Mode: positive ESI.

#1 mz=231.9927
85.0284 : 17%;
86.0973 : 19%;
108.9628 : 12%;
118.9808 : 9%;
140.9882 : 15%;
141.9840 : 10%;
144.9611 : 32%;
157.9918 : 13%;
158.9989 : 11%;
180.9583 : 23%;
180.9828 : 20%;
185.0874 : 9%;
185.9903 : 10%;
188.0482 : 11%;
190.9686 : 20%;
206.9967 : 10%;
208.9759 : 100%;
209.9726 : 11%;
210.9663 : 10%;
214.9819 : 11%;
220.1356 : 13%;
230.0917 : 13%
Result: Precursor loses C2H2O3 to 157.9918. RT = 1.4 min

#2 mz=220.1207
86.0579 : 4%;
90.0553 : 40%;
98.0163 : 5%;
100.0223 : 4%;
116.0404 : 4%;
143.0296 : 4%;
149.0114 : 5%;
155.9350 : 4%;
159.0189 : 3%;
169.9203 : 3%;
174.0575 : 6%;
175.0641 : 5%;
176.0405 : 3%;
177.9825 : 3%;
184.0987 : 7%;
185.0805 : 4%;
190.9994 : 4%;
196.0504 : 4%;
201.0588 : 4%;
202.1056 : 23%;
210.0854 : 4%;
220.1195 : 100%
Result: Fragment formulas: 185.0805 C9H13O4+, 184.0987 C9H14NO3+, 90.0553 C3H8NO2+. Best ion formula, uncertain: C9H18NO5+. RT = 1.5 min.
Structure candidates for C9H17NO5 [M+H]+, most likely first: pantothenic acid, CC(C)(CO)C(O)C(=O)NCCC(=O)O (0.36); other (0.64)

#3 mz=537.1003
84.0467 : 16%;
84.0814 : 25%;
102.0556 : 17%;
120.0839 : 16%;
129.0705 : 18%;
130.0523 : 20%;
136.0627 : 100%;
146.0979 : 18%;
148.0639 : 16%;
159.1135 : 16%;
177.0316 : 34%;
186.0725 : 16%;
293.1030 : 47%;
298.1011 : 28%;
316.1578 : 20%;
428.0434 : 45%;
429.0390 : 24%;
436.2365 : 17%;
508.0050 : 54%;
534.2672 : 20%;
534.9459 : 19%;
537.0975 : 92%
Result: Fragments with one fitting formula: 146.0979 C10H12N+, 102.0556 C4H8NO2+, 84.0814 C5H10N+, 84.0467 C4H6NO+. Often a marker: 84.0814 (lysine or pipecolate immonium), 84.0467 (glutamate or glutamine fragment); isomers are possible. RT = 1.7 min

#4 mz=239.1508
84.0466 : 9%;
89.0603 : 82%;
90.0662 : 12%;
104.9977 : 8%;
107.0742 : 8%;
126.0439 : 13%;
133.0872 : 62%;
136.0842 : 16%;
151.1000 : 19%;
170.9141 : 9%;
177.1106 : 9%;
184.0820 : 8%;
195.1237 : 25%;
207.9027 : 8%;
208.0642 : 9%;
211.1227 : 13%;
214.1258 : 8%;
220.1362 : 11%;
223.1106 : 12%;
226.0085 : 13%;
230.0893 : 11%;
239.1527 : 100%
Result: Fragment formulas: 195.1237 C8H19O5+, 133.0872 C6H13O3+, 89.0603 C4H9O2+. Best ion formula, uncertain: C10H23O6+. RT = 1.7 min.
Structure candidates for C10H22O6 [M+H]+, most likely first: pentaethylene glycol, OCCOCCOCCOCCOCCO (0.45); other (0.55)

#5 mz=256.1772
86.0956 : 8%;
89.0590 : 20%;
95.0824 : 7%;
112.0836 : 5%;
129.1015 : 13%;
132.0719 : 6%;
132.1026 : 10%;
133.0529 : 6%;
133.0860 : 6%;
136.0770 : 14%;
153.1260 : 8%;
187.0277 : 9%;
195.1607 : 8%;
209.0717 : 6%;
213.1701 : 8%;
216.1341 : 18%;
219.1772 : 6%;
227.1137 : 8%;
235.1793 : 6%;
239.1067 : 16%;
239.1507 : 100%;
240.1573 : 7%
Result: Precursor loses NH3 to 239.1507. Fragments with one fitting formula: 86.0956 C5H12N+. RT = 1.7 min

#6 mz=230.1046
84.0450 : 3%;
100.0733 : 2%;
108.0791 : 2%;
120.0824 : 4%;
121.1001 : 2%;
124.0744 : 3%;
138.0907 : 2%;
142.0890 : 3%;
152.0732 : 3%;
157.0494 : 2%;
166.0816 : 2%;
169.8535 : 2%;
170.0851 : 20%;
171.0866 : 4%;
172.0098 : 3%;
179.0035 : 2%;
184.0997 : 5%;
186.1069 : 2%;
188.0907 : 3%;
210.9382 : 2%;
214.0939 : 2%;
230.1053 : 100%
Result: Best ion formula, uncertain: C10H16NO5+. This scan alone may not settle the call. RT = 1.8 min

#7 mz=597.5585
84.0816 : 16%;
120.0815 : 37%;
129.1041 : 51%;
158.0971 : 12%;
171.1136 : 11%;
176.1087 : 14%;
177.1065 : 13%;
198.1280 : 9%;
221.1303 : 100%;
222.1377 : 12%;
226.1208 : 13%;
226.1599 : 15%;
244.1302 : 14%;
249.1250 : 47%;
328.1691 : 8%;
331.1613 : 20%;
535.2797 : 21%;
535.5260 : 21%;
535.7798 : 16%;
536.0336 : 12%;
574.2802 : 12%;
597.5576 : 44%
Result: Tentative formulas, best first: C36H73N2O4+ (score 0.29, explains 70%). Fragments with one fitting formula: 84.0816 C5H10N+. Often a marker: 84.0816 (lysine or pipecolate immonium); isomers are possible. RT = 2.1 min

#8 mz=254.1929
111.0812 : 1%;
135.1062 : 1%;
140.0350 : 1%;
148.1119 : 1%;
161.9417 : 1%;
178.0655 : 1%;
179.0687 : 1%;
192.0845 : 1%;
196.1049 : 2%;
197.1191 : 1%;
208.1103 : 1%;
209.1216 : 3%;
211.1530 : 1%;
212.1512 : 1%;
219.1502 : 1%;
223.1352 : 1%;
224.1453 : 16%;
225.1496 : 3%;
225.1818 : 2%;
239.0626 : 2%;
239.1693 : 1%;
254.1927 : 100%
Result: Best ion formula, uncertain: C18H24N+. This scan alone may not settle the call. RT = 2.5 min

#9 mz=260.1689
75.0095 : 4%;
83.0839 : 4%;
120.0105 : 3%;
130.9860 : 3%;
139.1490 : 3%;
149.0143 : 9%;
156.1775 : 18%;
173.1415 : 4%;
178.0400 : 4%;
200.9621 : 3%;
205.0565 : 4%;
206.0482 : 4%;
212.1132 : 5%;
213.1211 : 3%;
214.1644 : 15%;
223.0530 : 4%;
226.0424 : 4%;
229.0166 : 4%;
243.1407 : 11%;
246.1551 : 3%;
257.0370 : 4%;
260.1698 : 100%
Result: Best ion formula, uncertain: C13H26NO2S+. This scan alone may not settle the call. RT = 2.9 min

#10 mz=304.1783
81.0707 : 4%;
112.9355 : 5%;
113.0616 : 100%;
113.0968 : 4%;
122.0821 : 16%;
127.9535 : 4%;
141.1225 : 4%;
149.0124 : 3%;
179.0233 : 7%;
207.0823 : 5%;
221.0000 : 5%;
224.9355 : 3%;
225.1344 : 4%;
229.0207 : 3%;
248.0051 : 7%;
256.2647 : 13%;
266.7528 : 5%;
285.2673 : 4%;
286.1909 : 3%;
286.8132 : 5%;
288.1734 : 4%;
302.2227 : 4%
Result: [M+NH4]+ of C14H22O6; best candidate, uncertain: C=C(C)C(=O)OCCOCCOCCOC(=O)C(=C)C. This scan alone may not settle the call. RT = 3.0 min.
Structure candidates for C14H22O6 [M+NH4]+, most likely first: C=C(C)C(=O)OCCOCCOCCOC(=O)C(=C)C (0.67); other (0.33)

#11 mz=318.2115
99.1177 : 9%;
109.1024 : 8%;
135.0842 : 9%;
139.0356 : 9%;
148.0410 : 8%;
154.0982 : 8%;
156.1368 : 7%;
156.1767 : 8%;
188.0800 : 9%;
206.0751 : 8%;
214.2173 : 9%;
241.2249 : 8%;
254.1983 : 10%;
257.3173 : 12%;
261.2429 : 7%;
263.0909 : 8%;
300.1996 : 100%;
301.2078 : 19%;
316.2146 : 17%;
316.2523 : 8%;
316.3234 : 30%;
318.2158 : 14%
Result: Tentative formulas, best first: C16H32NO3S+ (score 0.42, explains 49%). Precursor loses CH2O2 + H2O to 254.1983. Fragments with one fitting formula: 156.1767 C10H22N+, 109.1024 C8H13+, 99.1177 C7H15+. RT = 3.3 min

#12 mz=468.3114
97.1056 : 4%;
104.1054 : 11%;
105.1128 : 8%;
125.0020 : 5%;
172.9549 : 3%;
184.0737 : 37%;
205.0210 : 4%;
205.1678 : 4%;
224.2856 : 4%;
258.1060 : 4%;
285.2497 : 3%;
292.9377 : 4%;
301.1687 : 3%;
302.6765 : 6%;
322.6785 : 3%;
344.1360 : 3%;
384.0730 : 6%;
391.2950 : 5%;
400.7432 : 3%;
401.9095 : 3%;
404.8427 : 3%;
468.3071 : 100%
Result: Main product ions: 184.0737 C5H15NO4P+, 125.0020 C2H6O4P+. Best ion formula, uncertain: C22H47NO7P+. RT = 3.4 min

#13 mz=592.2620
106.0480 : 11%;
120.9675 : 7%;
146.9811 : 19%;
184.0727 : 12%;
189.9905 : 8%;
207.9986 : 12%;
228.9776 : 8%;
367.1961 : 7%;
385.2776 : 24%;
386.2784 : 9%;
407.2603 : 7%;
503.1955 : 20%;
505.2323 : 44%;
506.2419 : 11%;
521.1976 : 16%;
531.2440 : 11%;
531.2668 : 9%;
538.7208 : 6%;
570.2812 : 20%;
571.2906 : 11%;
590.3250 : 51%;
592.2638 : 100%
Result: The ion is C28H44NNaO9P+. Another ion of the same compound would help confirm this. RT = 3.7 min

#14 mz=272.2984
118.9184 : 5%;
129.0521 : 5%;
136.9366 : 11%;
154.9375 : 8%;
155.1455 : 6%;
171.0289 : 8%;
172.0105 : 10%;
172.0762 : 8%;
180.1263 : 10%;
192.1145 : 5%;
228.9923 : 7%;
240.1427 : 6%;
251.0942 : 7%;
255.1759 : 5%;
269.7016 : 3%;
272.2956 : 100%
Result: Best ion formula, uncertain: C17H38NO+. This scan alone may not settle the call. RT = 3.8 min

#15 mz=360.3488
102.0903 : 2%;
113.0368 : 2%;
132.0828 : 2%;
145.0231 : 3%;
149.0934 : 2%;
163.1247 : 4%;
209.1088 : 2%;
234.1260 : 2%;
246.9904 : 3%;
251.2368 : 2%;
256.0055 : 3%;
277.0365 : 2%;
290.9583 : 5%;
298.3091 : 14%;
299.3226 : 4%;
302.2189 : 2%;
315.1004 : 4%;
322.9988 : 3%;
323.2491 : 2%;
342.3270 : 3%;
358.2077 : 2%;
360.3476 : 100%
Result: Best ion formula, uncertain: C21H46NO3+. This scan alone may not settle the call. RT = 3.8 min

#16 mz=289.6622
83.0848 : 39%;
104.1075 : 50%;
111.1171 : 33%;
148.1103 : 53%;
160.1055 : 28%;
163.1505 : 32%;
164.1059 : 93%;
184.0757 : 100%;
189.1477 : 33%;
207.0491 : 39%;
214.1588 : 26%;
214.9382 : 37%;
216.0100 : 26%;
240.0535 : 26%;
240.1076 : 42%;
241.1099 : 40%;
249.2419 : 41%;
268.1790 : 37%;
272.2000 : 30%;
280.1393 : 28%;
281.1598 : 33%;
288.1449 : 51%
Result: Fragments with one fitting formula: 83.0848 C6H11+. RT = 4.3 min

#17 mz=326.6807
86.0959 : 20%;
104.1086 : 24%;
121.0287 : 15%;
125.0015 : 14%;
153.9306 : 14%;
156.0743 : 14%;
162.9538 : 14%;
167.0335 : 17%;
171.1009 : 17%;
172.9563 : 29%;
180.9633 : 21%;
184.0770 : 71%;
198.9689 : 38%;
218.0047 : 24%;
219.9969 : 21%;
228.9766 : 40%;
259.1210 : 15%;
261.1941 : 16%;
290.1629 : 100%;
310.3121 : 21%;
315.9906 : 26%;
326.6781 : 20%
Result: Fragments with one fitting formula: 104.1086 C5H14NO+, 86.0959 C5H12N+. Often a marker: 104.1086 (choline), 86.0959 (leucine or isoleucine immonium); isomers are possible. RT = 4.4 min

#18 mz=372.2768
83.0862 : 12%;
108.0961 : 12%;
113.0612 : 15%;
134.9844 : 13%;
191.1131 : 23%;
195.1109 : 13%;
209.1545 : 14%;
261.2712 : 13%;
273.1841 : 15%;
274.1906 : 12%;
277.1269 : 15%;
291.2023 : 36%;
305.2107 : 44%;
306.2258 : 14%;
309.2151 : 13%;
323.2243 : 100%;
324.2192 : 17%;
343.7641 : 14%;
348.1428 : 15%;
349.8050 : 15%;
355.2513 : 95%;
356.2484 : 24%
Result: Main product ions: 355.2513 C20H35O5+, 323.2243 C19H31O4+. Best ion formula, uncertain: C20H38NO5+. RT = 4.8 min

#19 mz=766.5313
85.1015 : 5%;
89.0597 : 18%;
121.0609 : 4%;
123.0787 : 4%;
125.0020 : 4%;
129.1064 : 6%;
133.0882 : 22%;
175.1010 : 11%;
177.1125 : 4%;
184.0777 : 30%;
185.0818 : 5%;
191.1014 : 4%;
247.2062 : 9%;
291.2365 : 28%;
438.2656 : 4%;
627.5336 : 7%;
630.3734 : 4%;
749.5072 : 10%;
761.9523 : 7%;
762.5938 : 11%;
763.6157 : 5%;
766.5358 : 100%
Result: Assigned ions: 291.2365 C19H31O2+, 184.0777 C12H10NO+, 133.0882 C6H13O3+, 89.0597 C4H9O2+. Best ion formula, uncertain: C39H76NO13+. RT = 4.9 min

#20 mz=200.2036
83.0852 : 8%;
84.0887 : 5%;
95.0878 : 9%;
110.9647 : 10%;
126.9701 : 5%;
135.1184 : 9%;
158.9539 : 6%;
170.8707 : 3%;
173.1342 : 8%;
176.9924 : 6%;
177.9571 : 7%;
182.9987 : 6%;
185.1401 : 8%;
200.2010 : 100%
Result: Best ion formula, uncertain: C12H26NO+. This scan alone may not settle the call. RT = 5.1 min

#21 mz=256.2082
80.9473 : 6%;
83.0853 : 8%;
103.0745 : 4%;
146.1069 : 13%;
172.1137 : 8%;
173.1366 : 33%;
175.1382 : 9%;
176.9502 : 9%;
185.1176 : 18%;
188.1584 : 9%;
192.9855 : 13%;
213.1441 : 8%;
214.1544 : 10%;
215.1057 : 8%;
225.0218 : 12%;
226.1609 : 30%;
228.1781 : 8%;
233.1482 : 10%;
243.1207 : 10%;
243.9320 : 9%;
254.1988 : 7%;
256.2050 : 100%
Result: Precursor loses C2H4 to 228.1781. Fragments with one fitting formula: 83.0853 C6H11+. RT = 5.2 min

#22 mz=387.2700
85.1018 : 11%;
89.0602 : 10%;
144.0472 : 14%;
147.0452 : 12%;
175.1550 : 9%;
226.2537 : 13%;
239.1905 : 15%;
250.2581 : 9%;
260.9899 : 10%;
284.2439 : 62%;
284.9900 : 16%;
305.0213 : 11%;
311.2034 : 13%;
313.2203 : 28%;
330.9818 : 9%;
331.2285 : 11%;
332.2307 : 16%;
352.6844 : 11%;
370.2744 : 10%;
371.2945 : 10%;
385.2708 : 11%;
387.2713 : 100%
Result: Fragments with one fitting formula: 89.0602 C4H9O2+, 85.1018 C6H13+. Often a marker: 89.0602 (polyethylene glycol unit); isomers are possible. RT = 5.5 min

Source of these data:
Organism or sample type: Mus musculus
MS platform: maXis
Sample metadata: material: brain; treatment: poly I:C, Streptococcus
Title: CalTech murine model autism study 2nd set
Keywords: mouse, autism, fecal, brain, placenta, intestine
